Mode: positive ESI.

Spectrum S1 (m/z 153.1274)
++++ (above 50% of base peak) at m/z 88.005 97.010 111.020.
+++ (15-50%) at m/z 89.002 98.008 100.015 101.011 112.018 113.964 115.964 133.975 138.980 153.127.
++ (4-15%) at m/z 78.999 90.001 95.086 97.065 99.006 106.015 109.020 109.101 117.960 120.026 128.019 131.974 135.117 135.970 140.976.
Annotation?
Neutral losses: C4H8 to 97.065. Best ion formula, uncertain: C10H17O+. Some main peaks are unassigned, so the spectrum may be mixed. Observed at 982 s.

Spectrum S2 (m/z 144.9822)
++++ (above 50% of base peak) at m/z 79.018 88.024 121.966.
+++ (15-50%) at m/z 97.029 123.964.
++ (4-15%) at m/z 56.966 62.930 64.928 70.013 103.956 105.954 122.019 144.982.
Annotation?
No annotation. Observed at 980 s.

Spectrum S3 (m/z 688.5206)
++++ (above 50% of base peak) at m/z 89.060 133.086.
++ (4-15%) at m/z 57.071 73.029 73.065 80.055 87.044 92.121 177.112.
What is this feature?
Main product ions: 177.112 C8H17O4+, 133.086 C6H13O3+, 89.060 C4H9O2+, 87.044 C4H7O2+, 73.029 C3H5O2+, 57.071 C4H9+. Ion C34H74NO12+, likely [M+NH4]+ of C34H70O12; structure open. Class: Organooxygen compounds. Observed at 983 s.
Structure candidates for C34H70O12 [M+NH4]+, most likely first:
- CCCCCCCCCCCCOCCOCCOCCOCCOCCOCCOCCOCCOCCOCCOCCO 36%
- CCCCCCCCCCC(C)OCCOCCOCCOCCOCCOCCOCCOCCOCCOCCOCCO (in silico) 4%
- something else 60%

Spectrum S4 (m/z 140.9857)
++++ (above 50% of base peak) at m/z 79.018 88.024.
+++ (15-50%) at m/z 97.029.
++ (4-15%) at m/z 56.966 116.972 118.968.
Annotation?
No confident match or formula. Observed at 979 s.

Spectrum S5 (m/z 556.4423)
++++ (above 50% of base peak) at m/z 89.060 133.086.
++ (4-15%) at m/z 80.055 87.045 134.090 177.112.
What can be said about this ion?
Likely Octaethylene glycol monododecyl ether, CCCCCCCCCCCCOCCOCCOCCOCCOCCOCCOCCOCCO or a close isomer (C28H58O9, [M+NH4]+). Observed at 980 s.
Structure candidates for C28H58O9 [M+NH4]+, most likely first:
- Octaethylene glycol monododecyl ether, CCCCCCCCCCCCOCCOCCOCCOCCOCCOCCOCCOCCO 72%
- something else 28%

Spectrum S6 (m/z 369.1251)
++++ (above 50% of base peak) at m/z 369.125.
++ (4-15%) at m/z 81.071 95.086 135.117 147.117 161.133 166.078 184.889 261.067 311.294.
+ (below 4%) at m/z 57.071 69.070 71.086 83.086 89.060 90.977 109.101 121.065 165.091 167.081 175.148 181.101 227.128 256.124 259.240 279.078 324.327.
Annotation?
Best ion formula, uncertain: C21H22O4P+. This spectrum alone may not be enough to confirm it. Observed at 983 s.
Structure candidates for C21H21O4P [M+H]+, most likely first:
- Tri-o-tolyl phosphate, Cc1ccccc1OP(=O)(Oc1ccccc1C)Oc1ccccc1C 22%
- Tris(4-methylphenyl) phosphate, Cc1ccc(OP(=O)(Oc2ccc(C)cc2)Oc2ccc(C)cc2)cc1 18%
- Tri-m-Tolyl Phosphate, Cc1cccc(OP(=O)(Oc2cccc(C)c2)Oc2cccc(C)c2)c1 6%
- something else 54%

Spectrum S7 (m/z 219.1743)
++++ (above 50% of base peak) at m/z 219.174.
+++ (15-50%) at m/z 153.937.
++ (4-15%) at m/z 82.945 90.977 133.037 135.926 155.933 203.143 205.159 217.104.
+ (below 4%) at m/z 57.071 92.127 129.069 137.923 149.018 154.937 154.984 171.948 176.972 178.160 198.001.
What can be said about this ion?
Best ion formula, uncertain: C15H23O+. This spectrum alone may not be enough to confirm it. Observed at 983 s.

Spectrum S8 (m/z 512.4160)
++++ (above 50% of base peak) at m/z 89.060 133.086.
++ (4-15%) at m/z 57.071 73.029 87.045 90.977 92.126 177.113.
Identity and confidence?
Tentatively Dodecylheptaglycol, CCCCCCCCCCCCOCCOCCOCCOCCOCCOCCOCCO or a related isomer (C26H54O8, [M+NH4]+). Observed at 983 s.
Structure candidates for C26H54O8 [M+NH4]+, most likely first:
- Dodecylheptaglycol, CCCCCCCCCCCCOCCOCCOCCOCCOCCOCCOCCO 55%
- something else 45%

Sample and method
Sample origin: Streptomyces nojiriensis
Acquired on: Q Exactive HF
Study design: Test upload of LC-MS data from Streptomyces nojiriensis, strain JCM3382, with three runs that appear to be replicates.
Strain: JCM3382
Dataset: Test upload 20210730 test Data set
